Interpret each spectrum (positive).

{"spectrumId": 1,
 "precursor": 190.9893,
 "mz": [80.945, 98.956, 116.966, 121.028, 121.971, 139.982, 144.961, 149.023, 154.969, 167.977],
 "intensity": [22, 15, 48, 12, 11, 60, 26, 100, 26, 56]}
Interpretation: Likely inorganic or metal-containing ion. Retention 289 s.

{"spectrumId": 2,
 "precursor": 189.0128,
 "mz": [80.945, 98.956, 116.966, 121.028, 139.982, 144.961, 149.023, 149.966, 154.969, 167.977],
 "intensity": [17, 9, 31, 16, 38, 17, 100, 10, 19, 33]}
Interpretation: Likely inorganic or metal-containing ion. Retention 293 s.

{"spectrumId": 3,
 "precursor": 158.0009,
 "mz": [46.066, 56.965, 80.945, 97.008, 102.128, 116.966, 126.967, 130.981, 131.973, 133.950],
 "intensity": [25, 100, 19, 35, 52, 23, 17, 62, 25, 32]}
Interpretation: Likely inorganic or metal-containing ion. A better scan would help confirm this. Retention 309 s.

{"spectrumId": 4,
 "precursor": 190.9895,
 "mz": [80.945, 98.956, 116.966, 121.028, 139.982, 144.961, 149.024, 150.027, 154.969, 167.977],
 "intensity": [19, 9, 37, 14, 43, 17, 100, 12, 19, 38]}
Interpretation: Likely inorganic or metal-containing ion. Retention 312 s.

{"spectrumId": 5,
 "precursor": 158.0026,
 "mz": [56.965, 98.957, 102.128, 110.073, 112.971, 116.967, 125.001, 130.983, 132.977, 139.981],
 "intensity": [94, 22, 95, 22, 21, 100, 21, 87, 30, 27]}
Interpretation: Likely inorganic or metal-containing ion. Retention 315 s.

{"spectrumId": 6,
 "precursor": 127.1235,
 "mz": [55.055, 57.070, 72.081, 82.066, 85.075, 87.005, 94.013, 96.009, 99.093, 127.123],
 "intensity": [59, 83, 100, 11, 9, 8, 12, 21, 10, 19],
 "annotation": ["C4H7+ (loss of C3H8N2)", "C4H9+ (loss of C3H6N2)", "C4H10N+ (loss of C3H5N)", "C5H8N+ (loss of C2H7N)", "C4H9N2+ (loss of C3H6)", "", "", "", "C5H11N2+ (loss of C2H4)", "C7H15N2+ precursor"]}
Interpretation: Ion C7H15N2+, likely [M+H]+ of C7H14N2; structure open. Retention 340 s.

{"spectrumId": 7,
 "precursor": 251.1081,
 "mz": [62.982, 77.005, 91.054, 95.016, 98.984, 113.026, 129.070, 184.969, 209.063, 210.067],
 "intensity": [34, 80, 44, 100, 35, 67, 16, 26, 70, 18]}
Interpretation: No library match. No confident formula. Precursor loses C3H6 to 209.063. Low-mass fragments fit 129.070 C10H9+, 91.054 C7H7+. Possible markers: 91.054 (benzyl or tropylium). Retention 351 s.

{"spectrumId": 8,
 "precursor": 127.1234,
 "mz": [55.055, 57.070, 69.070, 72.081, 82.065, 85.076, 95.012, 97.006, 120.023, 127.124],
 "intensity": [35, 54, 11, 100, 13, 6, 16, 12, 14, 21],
 "annotation": ["C4H7+ (loss of C3H8N2)", "C4H9+ (loss of C3H6N2)", "C5H9+ (loss of C2H6N2)", "C4H10N+ (loss of C3H5N)", "C5H8N+ (loss of C2H7N)", "C4H9N2+ (loss of C3H6)", "", "", "", "C7H15N2+ precursor"]}
Interpretation: Ion C7H15N2+, likely [M+H]+ of C7H14N2; structure open. Retention 370 s.

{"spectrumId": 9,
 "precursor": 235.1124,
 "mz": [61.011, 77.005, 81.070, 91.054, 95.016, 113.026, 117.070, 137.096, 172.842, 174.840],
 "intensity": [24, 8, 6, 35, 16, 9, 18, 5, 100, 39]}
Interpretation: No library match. No confident formula. Low-mass fragments fit 117.070 C9H9+, 91.054 C7H7+, 81.070 C6H9+. Possible markers: 91.054 (benzyl or tropylium). Retention 389 s.

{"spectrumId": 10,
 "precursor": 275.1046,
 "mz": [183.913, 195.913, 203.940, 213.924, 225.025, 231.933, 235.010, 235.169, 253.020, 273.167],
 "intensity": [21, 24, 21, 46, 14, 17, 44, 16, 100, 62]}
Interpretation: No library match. No confident formula. Retention 393 s.

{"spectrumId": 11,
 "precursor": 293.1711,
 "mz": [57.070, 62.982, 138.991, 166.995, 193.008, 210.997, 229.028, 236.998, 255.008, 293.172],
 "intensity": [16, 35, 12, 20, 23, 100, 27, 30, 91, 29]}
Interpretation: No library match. No confident formula. Low-mass fragments fit 57.070 C4H9+. Retention 402 s.

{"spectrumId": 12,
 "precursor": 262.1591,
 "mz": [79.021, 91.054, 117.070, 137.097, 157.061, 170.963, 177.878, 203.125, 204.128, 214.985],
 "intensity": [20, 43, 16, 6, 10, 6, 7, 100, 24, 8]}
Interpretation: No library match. No confident formula. Low-mass fragments fit 117.070 C9H9+, 91.054 C7H7+. Possible markers: 91.054 (benzyl or tropylium). Retention 417 s.

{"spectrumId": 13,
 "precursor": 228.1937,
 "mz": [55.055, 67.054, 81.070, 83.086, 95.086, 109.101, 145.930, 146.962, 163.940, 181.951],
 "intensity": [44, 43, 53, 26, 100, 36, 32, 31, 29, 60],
 "annotation": ["C4H7+ (loss of C9H19NO2)", "C5H7+ (loss of C8H19NO2)", "C6H9+ (loss of C7H17NO2)", "C6H11+ (loss of C7H15NO2)", "C7H11+ (loss of C6H15NO2)", "C8H13+ (loss of C5H13NO2)", "", "", "", ""]}
Interpretation: Ion C13H26NO2+, likely [M+NH4]+ of C13H22O2; structure open. Retention 440 s.
Ranked candidates for C13H22O2 [M+NH4]+: [(5Z,9Z)-undeca-5,9-dienyl] acetate, CC=CCCC=CCCCCOC(C)=O: 0.11; other: 0.89

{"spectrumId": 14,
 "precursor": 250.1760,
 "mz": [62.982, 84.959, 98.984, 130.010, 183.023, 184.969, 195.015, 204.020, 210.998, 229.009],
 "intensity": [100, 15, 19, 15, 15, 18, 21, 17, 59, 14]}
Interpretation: Tentative composition C13H25NNaO2+. This ion alone may not settle the call. Much of the strong signal is not assigned to this ion. Retention 441 s.

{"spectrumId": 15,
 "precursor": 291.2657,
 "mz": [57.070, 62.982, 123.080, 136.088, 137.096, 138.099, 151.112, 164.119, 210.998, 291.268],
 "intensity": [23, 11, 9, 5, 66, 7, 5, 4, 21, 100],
 "annotation": ["C4H9+", "", "C8H11O+ (loss of C12H24)", "", "C9H13O+ (loss of C11H22)", "", "C10H15O+ (loss of C10H20)", "", "", "C20H35O+ precursor"]}
Interpretation: Tentative composition C20H35O+. A better scan would help confirm this. Retention 453 s.

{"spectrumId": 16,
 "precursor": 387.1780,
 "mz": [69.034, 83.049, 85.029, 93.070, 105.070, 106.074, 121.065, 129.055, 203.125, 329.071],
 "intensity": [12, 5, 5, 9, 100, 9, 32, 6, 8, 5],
 "annotation": ["C4H5O+", "C5H7O+", "C4H5O2+", "C7H9+", "C8H9+", "", "C8H9O+", "C6H9O3+", "", ""]}
Interpretation: Ion C22H27O6+, likely [M+H]+ of C22H26O6; structure open. Retention 469 s.
Ranked candidates for C22H26O6 [M+H]+: Cc1ccc(C2OC3COC(c4ccc(C)cc4)OC3C(C(O)CO)O2)cc1: 0.34; Cc1ccccc1C1(C)OC2COC(c3ccccc3)OC2C(C(O)CO)O1: 0.11; Cc1ccc(C2OCC(C(O)C(O)C3COC(c4ccc(C)cc4)O3)O2)cc1: 0.06; CC1(c2ccccc2)OC2COC(C)(c3ccccc3)OC2C(C(O)CO)O1: 0.05; Cc1ccc(C2OCC(C3OC(c4ccc(C)cc4)OC3C(O)CO)O2)cc1: 0.04; other: 0.40

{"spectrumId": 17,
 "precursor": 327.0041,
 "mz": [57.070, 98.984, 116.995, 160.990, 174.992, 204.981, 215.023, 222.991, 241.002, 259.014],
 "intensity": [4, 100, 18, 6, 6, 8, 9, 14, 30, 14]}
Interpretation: Tentative composition C9H19Cl3O4P+. Retention 478 s.

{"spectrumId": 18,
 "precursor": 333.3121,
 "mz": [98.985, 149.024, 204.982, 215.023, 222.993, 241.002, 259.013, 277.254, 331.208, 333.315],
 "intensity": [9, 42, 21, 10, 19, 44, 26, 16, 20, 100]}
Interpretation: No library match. No confident formula. Retention 479 s.

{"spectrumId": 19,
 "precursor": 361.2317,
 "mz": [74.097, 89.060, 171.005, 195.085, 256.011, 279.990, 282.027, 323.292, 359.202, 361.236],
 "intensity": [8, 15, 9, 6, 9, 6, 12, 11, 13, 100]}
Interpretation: Tentative composition C20H34NaO4+. A better scan would help confirm this. Retention 484 s.

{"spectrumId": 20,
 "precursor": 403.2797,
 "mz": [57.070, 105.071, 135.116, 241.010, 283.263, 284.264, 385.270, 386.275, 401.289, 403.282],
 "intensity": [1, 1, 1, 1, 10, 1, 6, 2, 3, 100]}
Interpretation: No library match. No confident formula. Low-mass fragments fit 135.116 C10H15+, 105.071 C8H9+, 57.070 C4H9+. Retention 499 s.

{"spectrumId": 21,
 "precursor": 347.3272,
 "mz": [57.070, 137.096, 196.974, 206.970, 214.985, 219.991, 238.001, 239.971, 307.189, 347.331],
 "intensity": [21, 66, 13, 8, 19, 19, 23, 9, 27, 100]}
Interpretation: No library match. No confident formula. Low-mass fragments fit 137.096 C9H13O+, 57.070 C4H9+. Retention 500 s.

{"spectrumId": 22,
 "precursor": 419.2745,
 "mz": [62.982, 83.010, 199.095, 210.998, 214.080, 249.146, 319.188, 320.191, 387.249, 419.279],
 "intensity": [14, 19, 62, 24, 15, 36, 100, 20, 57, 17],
 "annotation": ["", "C2H4NaO2+", "C8H16NaO4+", "", "", "C13H22NaO3+ (loss of C10H18O2)", "C17H28NaO4+ (loss of C6H12O)", "", "C22H36NaO4+ (loss of CH4O)", "C23H40NaO5+ precursor"]}
Interpretation: Ion C23H40NaO5+, likely [M+Na]+ of C23H40O5; structure open. Retention 509 s.

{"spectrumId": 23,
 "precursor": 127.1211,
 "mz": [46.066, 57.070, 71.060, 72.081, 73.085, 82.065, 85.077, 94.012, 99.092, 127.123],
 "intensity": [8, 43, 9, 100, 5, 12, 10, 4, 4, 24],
 "annotation": ["C2H8N+ (loss of C5H7N)", "C4H9+ (loss of C3H6N2)", "C3H7N2+ (loss of C4H8)", "C4H10N+ (loss of C3H5N)", "", "C5H8N+ (loss of C2H7N)", "C4H9N2+ (loss of C3H6)", "", "C5H11N2+ (loss of C2H4)", "C7H15N2+ precursor"]}
Interpretation: Tentative composition C7H15N2+. Retention 510 s.
Ranked candidates for C7H14N2 [M+H]+: CCN=C=NCC(C)C (in silico): 0.07; N'-butyl-N-ethylmethanediimine, CCCCN=C=NCC: 0.05; other: 0.88

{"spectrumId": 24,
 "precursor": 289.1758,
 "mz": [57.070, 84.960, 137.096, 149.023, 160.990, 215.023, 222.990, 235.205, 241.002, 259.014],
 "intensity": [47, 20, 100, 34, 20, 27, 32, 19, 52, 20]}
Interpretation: Tentative composition C16H26NaO3+. A better scan would help confirm this. Retention 517 s.

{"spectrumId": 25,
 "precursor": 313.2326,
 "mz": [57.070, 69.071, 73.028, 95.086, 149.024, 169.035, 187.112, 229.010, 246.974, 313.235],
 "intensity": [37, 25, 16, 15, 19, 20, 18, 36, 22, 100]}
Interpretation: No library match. No confident formula. Low-mass fragments fit 95.086 C7H11+, 73.028 C3H5O2+, 57.070 C4H9+. Retention 518 s.

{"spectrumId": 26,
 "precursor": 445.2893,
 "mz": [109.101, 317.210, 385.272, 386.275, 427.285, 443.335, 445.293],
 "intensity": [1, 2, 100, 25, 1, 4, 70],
 "annotation": ["", "", "C23H38NaO3+ (loss of C2H4O2)", "", "", "", "C25H42NaO5+ precursor"]}
Interpretation: Tentative composition C25H42NaO5+. A better scan would help confirm this. Retention 541 s.

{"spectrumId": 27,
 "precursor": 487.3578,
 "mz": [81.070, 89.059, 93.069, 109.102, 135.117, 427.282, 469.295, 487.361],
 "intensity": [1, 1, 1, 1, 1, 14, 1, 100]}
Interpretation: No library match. No confident formula. Low-mass fragments fit 135.117 C10H15+, 93.069 C7H9+, 81.070 C6H9+. Retention 568 s.

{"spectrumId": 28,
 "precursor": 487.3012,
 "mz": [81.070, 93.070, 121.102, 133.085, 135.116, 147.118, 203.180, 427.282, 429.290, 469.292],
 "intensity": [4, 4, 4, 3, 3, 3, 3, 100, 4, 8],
 "annotation": ["C6H9+", "", "", "", "", "", "", "C25H40NaO4+ (loss of C2H4O2)", "", "C27H42NaO5+ (loss of H2O)"]}
Interpretation: Ion C27H44NaO6+, likely [M+Na]+ of C27H44O6; structure open. Retention 571 s.

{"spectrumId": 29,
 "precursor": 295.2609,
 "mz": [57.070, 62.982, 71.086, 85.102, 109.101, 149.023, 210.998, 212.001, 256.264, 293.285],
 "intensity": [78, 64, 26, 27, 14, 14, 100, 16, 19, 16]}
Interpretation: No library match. No confident formula. Low-mass fragments fit 85.102 C6H13+, 71.086 C5H11+, 57.070 C4H9+. Retention 593 s.

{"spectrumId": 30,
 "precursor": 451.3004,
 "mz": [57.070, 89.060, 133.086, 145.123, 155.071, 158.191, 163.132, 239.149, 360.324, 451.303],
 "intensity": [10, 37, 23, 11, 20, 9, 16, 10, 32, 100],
 "annotation": ["C4H9+", "", "", "C8H17O2+", "C8H11O3+", "", "C8H19O3+", "C10H23O6+", "", "C24H44NaO6+ precursor"]}
Interpretation: Ion C24H44NaO6+, likely [M+Na]+ of C24H44O6; structure open. A better scan would help confirm this. Retention 598 s.

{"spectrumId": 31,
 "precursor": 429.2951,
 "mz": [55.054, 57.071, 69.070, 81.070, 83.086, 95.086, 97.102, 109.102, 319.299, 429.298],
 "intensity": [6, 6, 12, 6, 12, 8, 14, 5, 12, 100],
 "annotation": ["C4H7+", "C4H9+", "C5H9+", "C6H9+", "C6H11+", "C7H11+", "C7H13+", "C8H13+", "C22H39O+ (loss of C3H3NaO3)", "C25H42NaO4+ precursor"]}
Interpretation: Tentative composition C25H42NaO4+. This ion alone may not settle the call. Retention 604 s.

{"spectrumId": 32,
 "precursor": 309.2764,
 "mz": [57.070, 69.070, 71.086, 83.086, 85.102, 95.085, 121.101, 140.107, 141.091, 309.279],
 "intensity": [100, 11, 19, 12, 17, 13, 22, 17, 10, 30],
 "annotation": ["C4H9+", "C5H9+", "C5H11+", "C6H11+", "C6H13+", "C7H11+", "C9H13+ (loss of C11H24O2)", "", "C8H13O2+ (loss of C12H24)", "C20H37O2+ precursor"]}
Interpretation: Ion C20H37O2+, likely [M+H]+ of C20H36O2; structure open. Retention 605 s.

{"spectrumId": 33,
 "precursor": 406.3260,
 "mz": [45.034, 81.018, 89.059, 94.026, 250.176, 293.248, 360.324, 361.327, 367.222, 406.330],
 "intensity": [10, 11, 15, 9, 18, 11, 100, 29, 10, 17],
 "annotation": ["C2H5O+", "", "", "", "", "C19H33O2+ (loss of C6H11NO)", "C24H42NO+ (loss of CH2O2)", "", "", "C25H44NO3+ precursor"]}
Interpretation: Ion C25H44NO3+, likely [M+H]+ of C25H43NO3; structure open. A better scan would help confirm this. Retention 613 s.

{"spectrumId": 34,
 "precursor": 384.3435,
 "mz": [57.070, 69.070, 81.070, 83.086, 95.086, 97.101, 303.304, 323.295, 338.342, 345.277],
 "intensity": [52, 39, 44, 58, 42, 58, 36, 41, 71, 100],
 "annotation": ["C4H9+", "C5H9+", "C6H9+", "C6H11+", "C7H11+", "C7H13+", "C22H39+ (loss of CH7NO3)", "C21H39O2+ (loss of C2H7NO)", "C22H44NO+ (loss of CH2O2)", ""]}
Interpretation: Ion C23H46NO3+, likely [M+H]+ of C23H45NO3; structure open. Retention 614 s.
Ranked candidates for C23H45NO3 [M+H]+: 23-amino-23-oxotricosanoic acid, NC(=O)CCCCCCCCCCCCCCCCCCCCCC(=O)O: 0.14; other: 0.86

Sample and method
Organism: Taonia atomaria
Instrument: LCMS-qTOF
Preparation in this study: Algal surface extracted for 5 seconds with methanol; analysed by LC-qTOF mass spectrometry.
Material: algal surface extract
Extract: methanol, 5 s surface rinse
Dataset: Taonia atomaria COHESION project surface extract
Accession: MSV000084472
